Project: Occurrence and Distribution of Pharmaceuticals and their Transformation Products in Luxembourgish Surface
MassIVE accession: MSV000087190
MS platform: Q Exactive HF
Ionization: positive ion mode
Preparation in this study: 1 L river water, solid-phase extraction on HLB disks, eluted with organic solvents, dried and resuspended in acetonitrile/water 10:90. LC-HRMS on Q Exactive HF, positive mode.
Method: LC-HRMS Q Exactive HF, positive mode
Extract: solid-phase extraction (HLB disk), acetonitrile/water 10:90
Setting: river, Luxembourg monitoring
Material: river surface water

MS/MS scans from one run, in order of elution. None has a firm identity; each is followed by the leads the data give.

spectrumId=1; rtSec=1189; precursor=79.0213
61.011/0.22 C2H5S+ loss of H2O
62.019/0.06
62.990/0.02
63.998/0.64
79.021/1.00 C2H7OS+ (precursor)
Interpretation: [M+H]+ of C2H6OS: Dimethyl sulfoxide, C[S+](C)[O-]. Confidence 0.90.
Candidates for C2H6OS [M+H]+, with the chance of each: Dimethyl sulfoxide, C[S+](C)[O-]: 90% | not listed: 10%

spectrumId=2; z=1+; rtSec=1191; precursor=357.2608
67.055/0.01 C5H7+
81.070/0.01 C6H9+
95.086/0.01 C7H11+
107.086/0.01 C8H11+
109.101/0.01 C8H13+
121.101/0.01 C9H13+
135.080/0.01 C9H11O+
135.117/0.01 C10H15+
137.133/0.01 C10H17+
147.117/0.01 C11H15+
159.117/0.01 C12H15+ loss of C6H23NaO5
161.133/0.01 C12H17+ loss of C6H21NaO5
173.133/0.01 C13H17+ loss of C5H21NaO5
201.164/0.01 C15H21+ loss of C3H17NaO5
283.205/0.01
311.237/0.01
325.179/0.01
325.215/0.01
339.194/0.01
339.232/0.01
339.268/0.01
357.261/1.00 C18H38NaO5+ (precursor)
Interpretation: Tentatively 2-[2-[2-(2-decoxyethoxy)ethoxy]ethoxy]ethanol, CCCCCCCCCCOCCOCCOCCOCCO or a related isomer (C18H38O5, [M+Na]+). Class: Organooxygen compounds. Another ion of the same compound would help confirm this. Confidence 0.62.

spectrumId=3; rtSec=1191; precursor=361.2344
62.982/0.03
69.070/0.01 C5H9+
81.070/0.02 C6H9+
95.086/0.02 C7H11+
107.086/0.01 C8H11+
109.101/0.01 C8H13+
121.101/0.01 C9H13+
123.117/0.02 C9H15+
129.018/0.12 C5H5O4+
135.117/0.01 C10H15+
149.133/0.01 C11H17+
163.148/0.02 C12H19+ loss of C8H15NaO4
173.133/0.01 C13H17+ loss of C7H17NaO4
185.081/0.05 C9H13O4+ loss of C11H21Na
293.149/0.01
325.215/0.02
329.190/0.01
329.209/0.04 C19H30NaO3+ loss of CH4O
329.246/0.01
343.225/0.03 C20H32NaO3+ loss of H2O
343.263/0.02
361.237/1.00 C20H34NaO4+ (precursor)
Interpretation: Best ion formula, uncertain: C20H34NaO4+. Confidence 0.85.
Candidates for C20H34O4 [M+Na]+, with the chance of each: Nuapapuin a methyl ester, COC(=O)C(C)C1CCC(C)(CCC2=C(C)CCCC2(C)C)OO1: 16% | 8alpha,19-dihydroxylabd-13E-ene-15-oic acid, CC(=CC(=O)O)CCC1C(C)(O)CCC2C(C)(CO)CCCC12C: 4% | CC(=CCO)CCC1C(C)(O)CCC2C(C)(C(=O)O)CCCC12C: 3% | not listed: 77%

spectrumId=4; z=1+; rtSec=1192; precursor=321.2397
57.070/0.09 C4H9+
69.070/0.11 C5H9+
71.086/0.06 C5H11+
81.070/0.11 C6H9+
83.086/0.12 C6H11+
95.086/0.21 C7H11+
97.102/0.09 C7H13+
107.086/0.07 C8H11+
109.101/0.15 C8H13+
119.086/0.08 C9H11+
121.102/0.10 C9H13+
123.117/0.10 C9H15+ loss of C9H19NaO3
133.102/0.07 C10H13+ loss of C8H21NaO3
135.117/0.09 C10H15+ loss of C8H19NaO3
137.133/0.07 C10H17+ loss of C8H17NaO3
147.117/0.07 C11H15+ loss of C7H19NaO3
149.133/0.07 C11H17+ loss of C7H17NaO3
275.181/0.07
289.214/0.07 C17H30NaO2+ loss of CH4O
303.176/0.07
303.230/0.07 C18H32NaO2+ loss of H2O
321.239/1.00 C18H34NaO3+ (precursor)
Interpretation: Best ion formula, uncertain: C18H34NaO3+. Confidence 0.50.

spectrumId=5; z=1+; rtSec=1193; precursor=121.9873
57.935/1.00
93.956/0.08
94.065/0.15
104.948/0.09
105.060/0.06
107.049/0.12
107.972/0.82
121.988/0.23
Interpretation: Likely inorganic or metal-containing ion. Confidence 0.80.

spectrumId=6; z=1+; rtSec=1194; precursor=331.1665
62.982/0.09
81.070/0.09 C6H9+
93.070/0.06 C7H9+
95.086/0.11 C7H11+
107.086/0.06 C8H11+
109.101/0.10 C8H13+
121.101/0.13 C9H13+
123.117/0.08 C9H15+
131.086/0.05 C10H11+
133.101/0.07 C10H13+ loss of C11H11NaO2
135.117/0.10 C10H15+ loss of C11H9NaO2
147.117/0.07 C11H15+ loss of C10H9NaO2
149.132/0.06 C11H17+ loss of C10H7NaO2
161.133/0.08 C12H17+ loss of C9H7NaO2
163.112/0.06 C11H15O+ loss of C10H9NaO
175.148/0.08 C13H19+ loss of C8H5NaO2
271.205/0.06
299.199/0.17
313.178/0.08
313.214/0.19
313.251/0.06
331.170/1.00 C21H24NaO2+ (precursor)
Interpretation: Best ion formula, uncertain: C21H24NaO2+. Another ion of the same compound would help confirm this. Confidence 0.65.

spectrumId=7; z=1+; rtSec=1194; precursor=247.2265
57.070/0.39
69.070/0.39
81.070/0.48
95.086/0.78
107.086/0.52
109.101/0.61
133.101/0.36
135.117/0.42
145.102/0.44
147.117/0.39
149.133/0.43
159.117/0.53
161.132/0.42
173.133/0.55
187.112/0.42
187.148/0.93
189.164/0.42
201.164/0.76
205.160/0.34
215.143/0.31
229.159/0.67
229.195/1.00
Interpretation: Composition C14H31O3+; not identified further. This scan alone may not settle the call.

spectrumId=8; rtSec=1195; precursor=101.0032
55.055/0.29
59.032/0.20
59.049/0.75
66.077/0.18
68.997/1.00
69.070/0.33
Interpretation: Best ion formula, uncertain: C2H6NaOS+. Another ion of the same compound would help confirm this.

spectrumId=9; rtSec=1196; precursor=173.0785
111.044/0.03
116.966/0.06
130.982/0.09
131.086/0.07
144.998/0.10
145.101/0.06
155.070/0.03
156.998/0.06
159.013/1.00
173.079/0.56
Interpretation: Best ion formula, uncertain: C6H14NaO4+. Another ion of the same compound would help confirm this.

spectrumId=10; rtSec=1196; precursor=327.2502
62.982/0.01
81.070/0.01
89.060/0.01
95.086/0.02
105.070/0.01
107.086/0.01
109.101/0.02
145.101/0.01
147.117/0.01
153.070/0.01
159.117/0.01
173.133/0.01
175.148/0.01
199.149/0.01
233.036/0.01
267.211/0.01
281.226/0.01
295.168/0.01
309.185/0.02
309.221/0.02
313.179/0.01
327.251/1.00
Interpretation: Small ions: 109.101 C8H13+, 107.086 C8H11+, 105.070 C8H9+, 95.086 C7H11+, 89.060 C4H9O2+, 81.070 C6H9+. Often a marker: 89.060 (polyethylene glycol unit); isomers are possible. No confident formula. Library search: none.

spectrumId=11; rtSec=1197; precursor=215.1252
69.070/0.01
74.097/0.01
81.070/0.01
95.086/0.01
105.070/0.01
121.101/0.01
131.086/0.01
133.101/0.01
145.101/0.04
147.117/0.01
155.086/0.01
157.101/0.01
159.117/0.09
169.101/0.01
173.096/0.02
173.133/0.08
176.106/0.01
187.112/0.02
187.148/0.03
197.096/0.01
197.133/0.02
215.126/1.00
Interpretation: Small ions: 74.097 C4H12N+. No confident formula. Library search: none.

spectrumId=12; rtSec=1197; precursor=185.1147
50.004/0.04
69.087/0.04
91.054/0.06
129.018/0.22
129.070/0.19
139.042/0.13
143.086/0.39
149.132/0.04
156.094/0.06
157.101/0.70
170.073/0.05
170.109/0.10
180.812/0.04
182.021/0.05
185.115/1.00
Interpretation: No confident formula. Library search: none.

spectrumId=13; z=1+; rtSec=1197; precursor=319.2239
69.070/0.02 C5H9+
81.070/0.03 C6H9+
93.070/0.03 C7H9+
95.086/0.06 C7H11+
107.086/0.03 C8H11+
109.101/0.05 C8H13+
121.101/0.04 C9H13+ loss of C9H19NaO3
123.117/0.02 C9H15+ loss of C9H17NaO3
133.101/0.02 C10H13+ loss of C8H19NaO3
135.117/0.03 C10H15+ loss of C8H17NaO3
137.133/0.03 C10H17+ loss of C8H15NaO3
145.102/0.02 C11H13+ loss of C7H19NaO3
147.117/0.03 C11H15+ loss of C7H17NaO3
149.133/0.02 C11H17+ loss of C7H15NaO3
161.133/0.02 C12H17+ loss of C6H15NaO3
173.132/0.02 C13H17+ loss of C5H15NaO3
255.211/0.02
273.221/0.04 C17H30NaO+ loss of CH2O2
287.199/0.05 C17H28NaO2+ loss of CH4O
301.178/0.02
301.217/0.07
319.224/1.00 C18H32NaO3+ (precursor)
Interpretation: Ion C18H32NaO3+, likely [M+Na]+ of C18H32O3; structure open. Confidence 0.75.

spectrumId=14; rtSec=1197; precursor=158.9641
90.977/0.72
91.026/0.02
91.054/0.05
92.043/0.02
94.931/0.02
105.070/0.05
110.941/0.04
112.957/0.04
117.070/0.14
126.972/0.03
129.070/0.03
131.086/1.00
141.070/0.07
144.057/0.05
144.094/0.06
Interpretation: Likely inorganic or metal-containing ion. Confidence 0.80.

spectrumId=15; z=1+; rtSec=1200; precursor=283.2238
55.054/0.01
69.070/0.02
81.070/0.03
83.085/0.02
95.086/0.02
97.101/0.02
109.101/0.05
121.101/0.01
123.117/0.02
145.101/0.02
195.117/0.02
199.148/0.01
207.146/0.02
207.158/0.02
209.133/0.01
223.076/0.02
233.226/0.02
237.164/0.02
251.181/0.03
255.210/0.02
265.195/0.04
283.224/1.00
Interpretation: Small ions: 83.085 C6H11+, 81.070 C6H9+, 69.070 C5H9+, 55.054 C4H7+. No confident formula. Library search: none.

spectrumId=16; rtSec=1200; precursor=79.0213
61.011/0.22 C2H5S+ loss of H2O
62.019/0.05
62.990/0.02
63.998/0.64
79.021/1.00 C2H7OS+ (precursor)
Interpretation: [M+H]+ of C2H6OS: Dimethyl sulfoxide, C[S+](C)[O-]. Confidence 0.90.
Candidates for C2H6OS [M+H]+, with the chance of each: Dimethyl sulfoxide, C[S+](C)[O-]: 90% | not listed: 10%

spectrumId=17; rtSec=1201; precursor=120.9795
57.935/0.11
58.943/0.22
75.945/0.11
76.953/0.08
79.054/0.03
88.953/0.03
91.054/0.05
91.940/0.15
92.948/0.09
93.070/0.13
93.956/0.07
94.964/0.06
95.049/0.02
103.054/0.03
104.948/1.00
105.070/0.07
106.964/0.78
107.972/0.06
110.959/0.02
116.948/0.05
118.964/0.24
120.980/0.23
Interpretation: Likely inorganic or metal-containing ion. Confidence 0.80.

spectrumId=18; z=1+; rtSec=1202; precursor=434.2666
57.070/0.30 C4H9+
89.060/0.93
133.086/0.46
155.026/0.32 C8H8ClO+
177.112/0.06
181.041/0.02
183.057/0.07 C10H12ClO+
199.052/0.15 C10H12ClO2+
217.064/0.02
243.078/0.07
261.089/0.04 C12H18ClO4+ loss of C10H23NO
267.151/1.00
277.163/0.02
305.115/0.17 C14H22ClO5+ loss of C8H19N
311.177/0.15
339.242/0.02
402.139/0.02
417.240/0.04
Interpretation: Ion C22H41ClNO5+, likely [M+NH4]+ of C22H37ClO5; structure open. Confidence 0.97.
Candidates for C22H37ClO5 [M+NH4]+, with the chance of each: CC(C)(C)CC(C)(C)c1ccc(OCCOCCOCCOCCO)c(Cl)c1 (in silico): 22% | not listed: 78%

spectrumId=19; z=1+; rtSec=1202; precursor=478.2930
57.070/0.20 C4H9+
89.060/0.75
133.086/0.42
155.026/0.12 C8H8ClO+
177.112/0.05
183.057/0.08 C10H12ClO+
199.052/0.05 C10H12ClO2+
243.079/0.04 C12H16ClO3+
261.089/0.03
267.151/1.00
311.177/0.18
349.141/0.03
461.266/0.02
Interpretation: Ion C24H45ClNO6+, likely [M+NH4]+ of C24H41ClO6; structure open. Confidence 0.71.
Candidates for C24H41ClO6 [M+NH4]+, with the chance of each: CC(C)(C)CC(C)(C)c1ccc(OCCOCCOCCOCCOCCO)c(Cl)c1 (in silico): 20% | not listed: 80%

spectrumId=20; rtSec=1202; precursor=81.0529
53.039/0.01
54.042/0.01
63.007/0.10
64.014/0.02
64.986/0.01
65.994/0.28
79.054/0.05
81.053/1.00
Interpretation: Best ion formula, uncertain: C5H6N+. What was isolated is the M+1 isotope of that ion.

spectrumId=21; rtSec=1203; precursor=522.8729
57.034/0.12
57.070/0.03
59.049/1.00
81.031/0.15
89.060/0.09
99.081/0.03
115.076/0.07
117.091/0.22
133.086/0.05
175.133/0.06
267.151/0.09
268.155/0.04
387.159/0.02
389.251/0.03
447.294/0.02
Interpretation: Small ions: 117.091 C6H13O2+, 115.076 C6H11O2+, 89.060 C4H9O2+, 59.049 C3H7O+, 57.034 C3H5O+. No confident formula. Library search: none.

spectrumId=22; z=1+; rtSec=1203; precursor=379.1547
81.070/0.13 C6H9+
89.060/0.08
95.086/0.12 C7H11+
106.951/0.10
109.102/0.08 C8H13+
121.101/0.14 C9H13+
123.117/0.10 C9H15+
137.133/0.10
185.133/0.10 C14H17+ loss of C9H6O5
208.024/0.16
227.042/0.12
281.187/0.11
311.137/0.14
333.150/0.17 C22H21O3+ loss of CH2O2
335.195/0.08
347.199/0.13
347.220/0.13
347.256/0.11
353.206/0.16
361.145/1.00 C23H21O4+ loss of H2O
361.217/0.20
379.154/0.14 C23H23O5+ (precursor)
Interpretation: Best ion formula, uncertain: C23H23O5+. Confidence 0.82.
